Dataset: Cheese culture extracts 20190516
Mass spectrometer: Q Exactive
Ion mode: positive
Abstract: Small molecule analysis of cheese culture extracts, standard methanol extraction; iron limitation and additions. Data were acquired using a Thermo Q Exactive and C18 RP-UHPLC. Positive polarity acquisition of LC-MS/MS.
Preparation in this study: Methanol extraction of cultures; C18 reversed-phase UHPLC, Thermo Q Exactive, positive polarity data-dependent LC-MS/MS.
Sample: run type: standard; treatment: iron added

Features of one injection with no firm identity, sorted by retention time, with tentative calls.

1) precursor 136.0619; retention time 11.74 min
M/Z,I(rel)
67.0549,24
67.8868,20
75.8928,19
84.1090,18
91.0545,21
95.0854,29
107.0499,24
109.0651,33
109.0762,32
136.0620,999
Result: Best ion formula, uncertain: C5H6N5+.

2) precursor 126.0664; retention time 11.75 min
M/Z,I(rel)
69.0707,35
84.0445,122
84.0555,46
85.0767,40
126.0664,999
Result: Mass differences fit C2H2O to 84.0555. Main product ions: 84.0555 C3H6N3+, 84.0445 C4H6NO+. Tentatively 2-amino-4-hydroxy-6-methylpyrimidine, Cc1cc(O)nc(N)n1 (C5H7N3O, [M+H]+).
Structure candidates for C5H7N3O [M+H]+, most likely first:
- 2-amino-4-hydroxy-6-methylpyrimidine, Cc1cc(O)nc(N)n1 (0.60)
- (5-oxopyrrolidin-3-yl)cyanamide, N#CNC1CNC(=O)C1 (0.04)
- not listed (0.36)

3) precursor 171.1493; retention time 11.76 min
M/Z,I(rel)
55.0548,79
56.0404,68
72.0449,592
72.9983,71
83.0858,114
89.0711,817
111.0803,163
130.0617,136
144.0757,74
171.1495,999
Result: Peaks explained: 89.0711 C3H9N2O+, 72.0449 C3H6NO+. [M+H]+ of C9H18N2O; a weak lead is 3-Cyclohexyl-1,1-dimethylurea, CN(C)C(=O)NC1CCCCC1 or something close to it.
Structure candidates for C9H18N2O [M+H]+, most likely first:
- 3-Cyclohexyl-1,1-dimethylurea, CN(C)C(=O)NC1CCCCC1 (0.32)
- not listed (0.68)
